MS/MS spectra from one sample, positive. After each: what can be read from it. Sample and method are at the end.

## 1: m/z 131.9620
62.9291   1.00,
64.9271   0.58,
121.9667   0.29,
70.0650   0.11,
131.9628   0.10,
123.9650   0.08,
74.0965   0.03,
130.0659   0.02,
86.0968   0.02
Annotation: Likely inorganic or metal-containing ion. (p = 0.80). RT 3104 s.

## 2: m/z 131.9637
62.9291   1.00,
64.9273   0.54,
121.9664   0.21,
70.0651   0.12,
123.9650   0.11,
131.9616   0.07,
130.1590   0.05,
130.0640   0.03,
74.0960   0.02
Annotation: Likely inorganic or metal-containing ion. (p = 0.80). RT 3117 s.

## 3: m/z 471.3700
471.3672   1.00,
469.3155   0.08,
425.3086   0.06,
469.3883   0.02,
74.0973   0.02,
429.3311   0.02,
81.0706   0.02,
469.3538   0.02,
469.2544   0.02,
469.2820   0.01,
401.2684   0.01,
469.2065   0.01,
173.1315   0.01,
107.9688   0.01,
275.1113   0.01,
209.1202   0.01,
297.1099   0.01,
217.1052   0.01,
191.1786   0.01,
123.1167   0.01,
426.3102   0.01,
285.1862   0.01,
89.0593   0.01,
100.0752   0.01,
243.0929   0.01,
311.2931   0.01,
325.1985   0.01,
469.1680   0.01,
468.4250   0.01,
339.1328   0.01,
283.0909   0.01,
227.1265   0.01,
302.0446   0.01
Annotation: By mass alone: 123.1167 C9H15+, 89.0593 C4H9O2+, 81.0706 C6H9+, 74.0973 C4H12N+. Formula: undetermined. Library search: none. RT 3103 s.

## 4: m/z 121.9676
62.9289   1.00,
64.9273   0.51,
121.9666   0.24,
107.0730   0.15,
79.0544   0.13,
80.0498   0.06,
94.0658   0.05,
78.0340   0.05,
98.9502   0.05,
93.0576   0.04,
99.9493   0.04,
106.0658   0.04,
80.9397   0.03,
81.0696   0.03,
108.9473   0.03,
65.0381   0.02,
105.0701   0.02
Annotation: Formula: undetermined. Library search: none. RT 3117 s.

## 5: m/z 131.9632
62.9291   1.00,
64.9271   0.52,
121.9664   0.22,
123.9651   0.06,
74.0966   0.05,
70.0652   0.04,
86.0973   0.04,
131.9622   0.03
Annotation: Likely inorganic or metal-containing ion. (p = 0.80). RT 3113 s.

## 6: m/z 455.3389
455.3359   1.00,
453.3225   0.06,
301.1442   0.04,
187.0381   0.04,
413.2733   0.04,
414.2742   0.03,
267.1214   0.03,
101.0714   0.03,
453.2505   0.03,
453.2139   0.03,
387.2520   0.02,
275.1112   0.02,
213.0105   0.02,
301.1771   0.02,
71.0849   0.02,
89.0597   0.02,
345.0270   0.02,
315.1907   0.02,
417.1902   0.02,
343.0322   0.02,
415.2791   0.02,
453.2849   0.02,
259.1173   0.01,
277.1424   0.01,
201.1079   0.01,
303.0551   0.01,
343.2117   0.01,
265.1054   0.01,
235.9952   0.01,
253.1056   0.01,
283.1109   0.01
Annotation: By mass alone: 101.0714 C4H9N2O+, 89.0597 C4H9O2+, 71.0849 C5H11+. Possible markers: 89.0597 (polyethylene glycol unit). Formula: undetermined. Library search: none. RT 3109 s.

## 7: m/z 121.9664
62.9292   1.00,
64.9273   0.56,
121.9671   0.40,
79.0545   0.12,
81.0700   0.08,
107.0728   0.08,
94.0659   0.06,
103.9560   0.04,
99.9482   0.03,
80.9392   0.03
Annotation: Likely inorganic or metal-containing ion. (p = 0.80). RT 3116 s.

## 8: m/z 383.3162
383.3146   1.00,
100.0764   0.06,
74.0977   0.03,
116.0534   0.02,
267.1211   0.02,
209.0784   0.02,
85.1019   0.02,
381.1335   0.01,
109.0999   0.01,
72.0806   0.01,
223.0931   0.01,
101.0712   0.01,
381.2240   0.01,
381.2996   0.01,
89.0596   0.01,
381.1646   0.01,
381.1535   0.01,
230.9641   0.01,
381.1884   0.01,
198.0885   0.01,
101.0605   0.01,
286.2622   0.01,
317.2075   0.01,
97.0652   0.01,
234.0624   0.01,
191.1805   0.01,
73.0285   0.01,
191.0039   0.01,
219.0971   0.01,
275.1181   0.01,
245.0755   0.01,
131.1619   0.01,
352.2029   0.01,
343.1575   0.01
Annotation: By mass alone: 101.0712 C4H9N2O+, 101.0605 C5H9O2+, 100.0764 C5H10NO+, 89.0596 C4H9O2+, 85.1019 C6H13+, 73.0285 C3H5O2+, 72.0806 C4H10N+. Possible markers: 89.0596 (polyethylene glycol unit). Formula: undetermined. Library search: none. RT 3116 s.

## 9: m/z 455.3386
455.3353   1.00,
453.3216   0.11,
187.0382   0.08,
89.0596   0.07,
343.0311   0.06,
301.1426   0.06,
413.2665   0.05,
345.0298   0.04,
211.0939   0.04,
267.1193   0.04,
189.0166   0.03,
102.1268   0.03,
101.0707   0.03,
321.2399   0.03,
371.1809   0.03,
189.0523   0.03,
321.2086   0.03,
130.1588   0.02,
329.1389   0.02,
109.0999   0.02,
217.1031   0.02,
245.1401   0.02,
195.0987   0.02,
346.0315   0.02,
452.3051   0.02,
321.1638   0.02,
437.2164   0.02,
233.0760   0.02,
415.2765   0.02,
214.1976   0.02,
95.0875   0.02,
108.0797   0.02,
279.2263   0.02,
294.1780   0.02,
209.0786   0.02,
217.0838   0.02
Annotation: By mass alone: 130.1588 C8H20N+, 101.0707 C4H9N2O+, 89.0596 C4H9O2+. Possible markers: 89.0596 (polyethylene glycol unit). Formula: undetermined. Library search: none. RT 3108 s.

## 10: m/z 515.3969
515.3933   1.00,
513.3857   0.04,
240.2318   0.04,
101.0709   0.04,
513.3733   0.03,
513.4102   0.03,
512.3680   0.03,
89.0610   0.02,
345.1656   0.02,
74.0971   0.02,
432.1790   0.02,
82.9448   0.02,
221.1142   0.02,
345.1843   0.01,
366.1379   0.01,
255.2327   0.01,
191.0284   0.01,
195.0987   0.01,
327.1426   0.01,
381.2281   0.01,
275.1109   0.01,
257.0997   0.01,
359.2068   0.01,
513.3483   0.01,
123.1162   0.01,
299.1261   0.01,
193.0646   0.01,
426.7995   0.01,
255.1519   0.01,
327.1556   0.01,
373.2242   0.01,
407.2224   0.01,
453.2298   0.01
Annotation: By mass alone: 101.0709 C4H9N2O+, 74.0971 C4H12N+. Formula: undetermined. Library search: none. RT 3100 s.

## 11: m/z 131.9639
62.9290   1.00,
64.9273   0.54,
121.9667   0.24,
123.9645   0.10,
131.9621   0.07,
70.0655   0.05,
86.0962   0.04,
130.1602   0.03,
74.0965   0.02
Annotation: Likely inorganic or metal-containing ion. (p = 0.80). RT 3115 s.

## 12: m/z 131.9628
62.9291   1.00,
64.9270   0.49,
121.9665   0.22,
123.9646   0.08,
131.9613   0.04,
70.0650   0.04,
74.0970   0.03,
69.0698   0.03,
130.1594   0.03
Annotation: Likely inorganic or metal-containing ion. (p = 0.80). RT 3118 s.

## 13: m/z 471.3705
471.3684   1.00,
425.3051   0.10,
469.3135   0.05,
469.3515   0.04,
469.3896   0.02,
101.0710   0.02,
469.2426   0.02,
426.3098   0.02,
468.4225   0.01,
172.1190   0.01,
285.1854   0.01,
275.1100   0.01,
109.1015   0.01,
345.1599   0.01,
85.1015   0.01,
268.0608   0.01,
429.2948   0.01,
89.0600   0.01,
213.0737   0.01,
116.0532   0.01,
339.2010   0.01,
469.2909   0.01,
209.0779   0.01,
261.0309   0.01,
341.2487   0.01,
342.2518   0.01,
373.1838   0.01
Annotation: By mass alone: 172.1190 C6H14N5O+, 109.1015 C8H13+, 101.0710 C4H9N2O+, 89.0600 C4H9O2+, 85.1015 C6H13+. Formula: undetermined. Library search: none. RT 3105 s.

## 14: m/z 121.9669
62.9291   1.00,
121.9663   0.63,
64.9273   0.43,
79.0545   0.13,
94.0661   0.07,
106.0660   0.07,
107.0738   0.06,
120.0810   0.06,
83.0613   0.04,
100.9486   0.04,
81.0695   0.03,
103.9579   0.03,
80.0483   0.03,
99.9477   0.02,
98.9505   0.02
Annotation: Likely inorganic or metal-containing ion. This scan alone may not settle the call. (p = 0.73). RT 3114 s.

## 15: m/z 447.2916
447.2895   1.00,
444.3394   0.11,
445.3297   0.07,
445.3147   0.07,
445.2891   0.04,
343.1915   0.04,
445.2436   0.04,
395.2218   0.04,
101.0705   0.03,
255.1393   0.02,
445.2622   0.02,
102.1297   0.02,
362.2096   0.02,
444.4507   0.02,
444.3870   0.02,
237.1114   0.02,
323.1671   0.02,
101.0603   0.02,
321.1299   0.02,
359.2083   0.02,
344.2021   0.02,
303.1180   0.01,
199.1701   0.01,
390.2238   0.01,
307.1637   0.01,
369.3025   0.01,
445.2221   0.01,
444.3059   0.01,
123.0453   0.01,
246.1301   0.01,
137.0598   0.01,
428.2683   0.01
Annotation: By mass alone: 123.0453 C7H7O2+, 101.0705 C4H9N2O+, 101.0603 C5H9O2+. Formula: undetermined. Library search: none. RT 3104 s.

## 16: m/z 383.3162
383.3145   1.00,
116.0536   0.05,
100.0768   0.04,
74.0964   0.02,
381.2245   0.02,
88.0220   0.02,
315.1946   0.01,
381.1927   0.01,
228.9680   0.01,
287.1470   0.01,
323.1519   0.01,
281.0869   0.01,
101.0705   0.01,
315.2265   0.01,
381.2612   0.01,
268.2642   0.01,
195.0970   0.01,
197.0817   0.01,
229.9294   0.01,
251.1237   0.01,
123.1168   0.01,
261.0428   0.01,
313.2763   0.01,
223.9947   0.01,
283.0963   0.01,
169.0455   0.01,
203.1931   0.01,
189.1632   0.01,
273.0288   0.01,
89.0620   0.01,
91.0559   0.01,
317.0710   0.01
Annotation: By mass alone: 123.1168 C9H15+, 101.0705 C4H9N2O+, 100.0768 C5H10NO+, 74.0964 C4H12N+. Formula: undetermined. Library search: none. RT 3114 s.

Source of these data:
Instrument: maXis
Study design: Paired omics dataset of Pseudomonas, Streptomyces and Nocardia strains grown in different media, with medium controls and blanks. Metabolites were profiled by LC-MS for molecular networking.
Run type: blank
Data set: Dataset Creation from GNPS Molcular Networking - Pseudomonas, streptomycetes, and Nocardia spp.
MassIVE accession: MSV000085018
